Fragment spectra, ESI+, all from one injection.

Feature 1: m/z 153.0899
- 50.0139/100
- 51.0216/100 "C4H3+"
- 63.0215/92 "C5H3+ loss of C4H10O2"
- 65.0368/43 "C5H5+ loss of C4H8O2"
- 70.0630/36
- 74.0150/40
- 85.0054/29
- 86.0099/30
- 89.0402/31
- 98.0137/56
What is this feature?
C9H13O2+; most likely C9H12O2 as [M+H]+. No structure assigned. (p = 0.87). Elutes at 74 s.
Possible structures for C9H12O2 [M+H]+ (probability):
  Cumene hydroperoxide, CC(C)(OO)c1ccccc1 (0.20)
  ethylperoxymethylbenzene, CCOOCc1ccccc1 (0.07)
  ethyl (E)-hept-4-en-6-ynoate, C#CC=CCCC(=O)OCC (0.04)
  not listed (0.69)

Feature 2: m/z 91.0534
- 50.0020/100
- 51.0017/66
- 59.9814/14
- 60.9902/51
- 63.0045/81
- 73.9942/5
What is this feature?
Ion formula probably C7H7+. A better scan would help confirm this. Some main peaks are unassigned, so the spectrum may be mixed. Elutes at 75 s.

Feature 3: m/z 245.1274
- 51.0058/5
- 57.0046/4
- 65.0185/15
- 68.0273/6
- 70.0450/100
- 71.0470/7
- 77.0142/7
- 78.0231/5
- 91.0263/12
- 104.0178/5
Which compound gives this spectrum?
Ion formula probably C14H17N2O2+. A better scan would help confirm this. Some main peaks are unassigned, so the spectrum may be mixed. Elutes at 77 s.

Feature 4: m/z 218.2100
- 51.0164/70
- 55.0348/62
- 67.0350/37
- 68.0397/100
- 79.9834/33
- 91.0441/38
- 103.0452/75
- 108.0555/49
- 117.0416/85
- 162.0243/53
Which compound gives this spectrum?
Ion formula probably C12H28NO2+. A better scan would help confirm this. Some main peaks are unassigned, so the spectrum may be mixed. Elutes at 80 s.

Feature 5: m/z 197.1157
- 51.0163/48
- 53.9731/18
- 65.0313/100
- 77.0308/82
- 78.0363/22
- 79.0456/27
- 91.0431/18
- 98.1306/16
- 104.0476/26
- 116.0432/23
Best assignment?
Composition C11H17O3+; not identified further. A better scan would help confirm this. Some main peaks are unassigned, so the spectrum may be mixed. Elutes at 81 s.

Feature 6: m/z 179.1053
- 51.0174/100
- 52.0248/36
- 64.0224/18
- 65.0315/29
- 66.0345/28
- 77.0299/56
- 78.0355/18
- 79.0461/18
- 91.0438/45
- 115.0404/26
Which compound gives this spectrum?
Composition C11H15O2+; not identified further. A better scan would help confirm this. Some main peaks are unassigned, so the spectrum may be mixed. Elutes at 81 s.

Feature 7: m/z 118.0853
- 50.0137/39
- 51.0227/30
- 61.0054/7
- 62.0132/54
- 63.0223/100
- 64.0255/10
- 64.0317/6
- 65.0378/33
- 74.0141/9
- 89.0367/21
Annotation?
Composition C5H12NO2+; not identified further. A better scan would help confirm this. Elutes at 84 s.

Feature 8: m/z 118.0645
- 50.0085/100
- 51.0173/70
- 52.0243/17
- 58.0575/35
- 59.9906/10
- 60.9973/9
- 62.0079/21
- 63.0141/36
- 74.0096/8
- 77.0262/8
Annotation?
Ion formula probably C8H8N+. Some main peaks are unassigned, so the spectrum may be mixed. Elutes at 86 s.

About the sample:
Source: Antarctic bacteria
Instrument: Agilent QTOF
Study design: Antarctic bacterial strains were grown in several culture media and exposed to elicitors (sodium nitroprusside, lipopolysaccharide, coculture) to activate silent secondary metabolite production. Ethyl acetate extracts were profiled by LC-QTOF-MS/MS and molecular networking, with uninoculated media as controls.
Sample: medium: CGA
Project: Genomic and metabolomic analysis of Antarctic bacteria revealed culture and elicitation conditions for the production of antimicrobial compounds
